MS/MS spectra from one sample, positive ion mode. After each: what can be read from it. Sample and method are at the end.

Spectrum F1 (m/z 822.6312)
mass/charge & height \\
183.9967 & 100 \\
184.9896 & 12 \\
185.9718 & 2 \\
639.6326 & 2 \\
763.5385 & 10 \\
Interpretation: Tentative composition C48H87NO7P+. The selected precursor is its M+2 isotope peak. RT 21.8 min.

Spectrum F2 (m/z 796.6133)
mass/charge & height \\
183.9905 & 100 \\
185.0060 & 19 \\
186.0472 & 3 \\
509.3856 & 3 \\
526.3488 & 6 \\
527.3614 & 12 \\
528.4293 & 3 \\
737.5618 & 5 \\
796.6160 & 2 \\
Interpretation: Tentative composition C46H85NO7P+. The selected precursor is its M+2 isotope peak. RT 21.9 min.

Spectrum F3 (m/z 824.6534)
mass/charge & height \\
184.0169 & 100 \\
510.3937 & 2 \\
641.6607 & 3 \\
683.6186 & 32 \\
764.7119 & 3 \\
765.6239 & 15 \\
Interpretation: Tentative composition C48H91NO7P+. Confidence 0.60. RT 23.0 min.
Peaks: 184.0169: C7H7NO3P+

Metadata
Source: Homo sapiens
MS platform: LTQ Orbitrap Velos
Preparation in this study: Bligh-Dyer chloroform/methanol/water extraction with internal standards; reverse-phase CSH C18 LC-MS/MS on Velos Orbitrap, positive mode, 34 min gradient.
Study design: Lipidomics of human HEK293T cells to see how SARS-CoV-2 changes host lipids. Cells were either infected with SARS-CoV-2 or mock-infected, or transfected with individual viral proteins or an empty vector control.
Sample metadata: material: cells; strain: HEK293T-ACE2; treatment: SARS-CoV-2 infection (USA-WA1/2020)
Project: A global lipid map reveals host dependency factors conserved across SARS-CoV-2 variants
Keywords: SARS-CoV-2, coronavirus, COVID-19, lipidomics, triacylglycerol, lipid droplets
